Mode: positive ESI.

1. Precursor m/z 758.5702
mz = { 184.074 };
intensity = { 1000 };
Likely formula C42H80NO8P ([M+H]+, ion C42H81NO8P+). Class: Glycerophospholipids. Estimated probability 0.89.
Peak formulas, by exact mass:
- 184.074 C5H15NO4P+

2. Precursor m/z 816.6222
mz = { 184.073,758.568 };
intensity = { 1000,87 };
Probably SM 39:4;O4, C44H83N2O8P, as [M+NH4]+. Estimated probability 0.75.
Peak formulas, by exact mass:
- 184.073 C5H15NO4P+
- 758.568 C42H81NO8P+ (loss of C2H6N2)

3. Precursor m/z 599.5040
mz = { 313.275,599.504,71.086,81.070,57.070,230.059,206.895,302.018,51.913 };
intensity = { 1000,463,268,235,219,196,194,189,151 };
By mass alone: 81.070 C6H9+, 71.086 C5H11+, 57.070 C4H9+.

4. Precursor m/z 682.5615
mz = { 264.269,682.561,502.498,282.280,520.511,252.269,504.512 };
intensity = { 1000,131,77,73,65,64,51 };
Probably HexCer 34:1;O2, C40H77NO8, as [M+H-H2O]+. Estimated probability 0.81.
Peak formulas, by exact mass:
- 252.269 C17H34N+
- 264.269 C18H34N+
- 282.280 C18H36NO+
- 502.498 C34H64NO+
- 520.511 C34H66NO2+
- 682.561 precursor

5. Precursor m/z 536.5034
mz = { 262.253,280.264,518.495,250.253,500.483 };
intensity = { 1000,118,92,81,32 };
A weak lead: Cer 34:2;O2, C34H65NO3, [M+H]+. Estimated probability 0.53.
Peak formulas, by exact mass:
- 250.253 C17H32N+
- 262.253 C18H32N+
- 280.264 C18H34NO+
- 518.495 C34H64NO2+ (loss of H2O)

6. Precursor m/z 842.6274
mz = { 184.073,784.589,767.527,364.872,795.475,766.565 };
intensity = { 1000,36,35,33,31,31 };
Probably PS O-41:3, C47H88NO9P, as [M+H]+. Estimated probability 0.78.
Peak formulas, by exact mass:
- 184.073 C5H15NO4P+

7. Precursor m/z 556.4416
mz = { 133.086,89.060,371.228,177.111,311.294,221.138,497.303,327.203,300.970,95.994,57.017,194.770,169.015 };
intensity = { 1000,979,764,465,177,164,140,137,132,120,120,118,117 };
[M+NH4]+ of C28H58O9; probably Octaethylene glycol monododecyl ether, CCCCCCCCCCCCOCCOCCOCCOCCOCCOCCOCCOCCO or a near isomer. Class: Organooxygen compounds. Estimated probability 0.73.
Possible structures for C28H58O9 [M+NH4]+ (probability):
- Octaethylene glycol monododecyl ether, CCCCCCCCCCCCOCCOCCOCCOCCOCCOCCOCCOCCO (0.73)
- not listed (0.27)
Peak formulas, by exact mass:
- 89.060 C4H9O2+
- 133.086 C6H13O3+
- 221.138 C10H21O5+
- 327.203 C14H31O8+
- 371.228 C16H35O9+

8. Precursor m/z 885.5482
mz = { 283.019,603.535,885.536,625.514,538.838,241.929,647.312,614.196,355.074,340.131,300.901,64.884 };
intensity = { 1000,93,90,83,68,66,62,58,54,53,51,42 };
Likely formula C45H83O13P ([M+Na]+, ion C45H83NaO13P+). Class: Glycerophospholipids. Estimated probability 0.84.
Peak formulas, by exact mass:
- 283.019 C6H13NaO9P+

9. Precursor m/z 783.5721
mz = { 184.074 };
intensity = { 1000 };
A weak lead: PC 36:4, C44H80NO8P, [M+H]+. The selected precursor is its M+1 isotope peak. Estimated probability 0.69.

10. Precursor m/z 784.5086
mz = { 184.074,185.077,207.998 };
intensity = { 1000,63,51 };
Best ion formula, uncertain: C40H76NNaO10P+. Class: Glycerophospholipids. Estimated probability 0.67.
Peak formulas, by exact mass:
- 207.998 C3H8NNaO6P+

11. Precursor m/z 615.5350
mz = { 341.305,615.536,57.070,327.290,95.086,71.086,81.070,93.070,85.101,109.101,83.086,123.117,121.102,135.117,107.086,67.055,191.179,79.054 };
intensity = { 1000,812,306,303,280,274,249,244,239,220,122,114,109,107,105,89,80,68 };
Formula candidates: C40H71O4+, score 0.87. The first would be C40H70O4 as [M+H]+. If C40H71O4+: peaks explained: 341.305 C21H41O3+, 327.290 C20H39O3+, 191.179 C14H23+, 135.117 C10H15+, 123.117 C9H15+, 121.102 C9H13+, 109.101 C8H13+, 107.086 C8H11+, 95.086 C7H11+, 93.070 C7H9+, 85.101 C6H13+, 83.086 C6H11+, 81.070 C6H9+, 79.054 C6H7+, 71.086 C5H11+, 67.055 C5H7+, 57.070 C4H9+.

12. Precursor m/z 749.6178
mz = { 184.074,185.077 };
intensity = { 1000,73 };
Formula candidates: C41H86N2O7P+, score 0.18.

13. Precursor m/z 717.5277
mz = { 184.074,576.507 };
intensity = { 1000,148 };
Ion formula C39H75NO8P+; adduct and structure open. Class: Glycerophospholipids. The selected precursor is its M+1 isotope peak. Estimated probability 0.97.

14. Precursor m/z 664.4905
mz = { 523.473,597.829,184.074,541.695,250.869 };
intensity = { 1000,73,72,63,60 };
Best ion formula, uncertain: C35H71NO8P+. Estimated probability 0.86.
Peak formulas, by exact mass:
- 184.074 C5H15NO4P+
- 523.473 C33H63O4+

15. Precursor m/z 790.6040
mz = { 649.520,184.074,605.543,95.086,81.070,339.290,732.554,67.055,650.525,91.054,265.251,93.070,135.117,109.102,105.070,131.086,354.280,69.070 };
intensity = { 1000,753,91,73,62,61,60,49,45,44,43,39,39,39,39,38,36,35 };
By mass alone: 95.086 C7H11+, 81.070 C6H9+.

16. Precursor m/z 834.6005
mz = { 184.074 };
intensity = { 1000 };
Probably PC 40:6, C48H84NO8P, as [M+H]+. Estimated probability 0.84.
Peak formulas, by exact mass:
- 184.074 C5H15NO4P+

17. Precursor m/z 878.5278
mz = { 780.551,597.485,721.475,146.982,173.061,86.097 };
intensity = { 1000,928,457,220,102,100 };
Mass differences fit H3PO4 to 780.551. By mass alone: 86.097 C5H12N+.

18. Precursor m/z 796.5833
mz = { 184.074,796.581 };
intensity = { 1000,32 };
Likely formula C45H82NO8P ([M+H]+, ion C45H83NO8P+). Class: Glycerophospholipids. This scan alone may not settle the call. Estimated probability 0.86.
Peak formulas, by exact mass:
- 184.074 C5H15NO4P+
- 796.581 precursor

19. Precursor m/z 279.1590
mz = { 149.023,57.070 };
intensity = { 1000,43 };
Likely formula C16H22O4 ([M+H]+, ion C16H23O4+). Estimated probability 0.77.
Possible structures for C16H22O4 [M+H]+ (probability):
- Dibutyl phthalate, CCCCOC(=O)c1ccccc1C(=O)OCCCC (0.27)
- Diisobutyl phthalate, CC(C)COC(=O)c1ccccc1C(=O)OCC(C)C (0.08)
- Octyl hydrogen phthalate, CCCCCCCCOC(=O)c1ccccc1C(=O)O (0.08)
- not listed (0.57)
Peak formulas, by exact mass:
- 57.070 C4H9+
- 149.023 C8H5O3+

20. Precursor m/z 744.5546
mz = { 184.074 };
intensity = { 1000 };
Best ion formula, uncertain: C41H79NO8P+. Class: Glycerophospholipids. This scan alone may not settle the call. Estimated probability 0.85.
Peak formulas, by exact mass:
- 184.074 C5H15NO4P+

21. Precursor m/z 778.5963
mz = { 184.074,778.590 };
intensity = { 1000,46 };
A weak lead: PC 34:0;O, C42H85NO9P, [M]+. This scan alone may not settle the call. Estimated probability 0.66.
Peak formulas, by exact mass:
- 184.074 C5H15NO4P+
- 778.590 precursor

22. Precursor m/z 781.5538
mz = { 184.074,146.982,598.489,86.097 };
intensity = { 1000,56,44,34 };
Best ion formula, uncertain: C42H80NNaO8P+. The selected precursor is its M+1 isotope peak. Estimated probability 0.74.

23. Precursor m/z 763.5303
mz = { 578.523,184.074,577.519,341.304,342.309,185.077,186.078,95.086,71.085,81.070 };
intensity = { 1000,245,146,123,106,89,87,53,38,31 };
Best ion formula, uncertain: C40H77NO10P+. The selected precursor is its M+1 isotope peak.

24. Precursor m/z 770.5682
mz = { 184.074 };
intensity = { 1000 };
Best ion formula, uncertain: C43H81NO8P+.
Peak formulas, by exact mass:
- 184.074 C5H15NO4P+

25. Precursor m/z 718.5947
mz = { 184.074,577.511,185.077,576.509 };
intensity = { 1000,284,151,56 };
[M+H]+ of SM 35:1;O2, C40H81N2O6P. The selected precursor is its M+1 isotope peak. Estimated probability 0.93.

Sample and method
Organism: Homo sapiens
Mass spectrometer: Thermo Q Exactive Orbitrap
Material: LNCaP AI cells
Method: positive polarity, reversed-phase C18
Strain: LNCaP AI
Extract: butanol-methanol (1:1)
This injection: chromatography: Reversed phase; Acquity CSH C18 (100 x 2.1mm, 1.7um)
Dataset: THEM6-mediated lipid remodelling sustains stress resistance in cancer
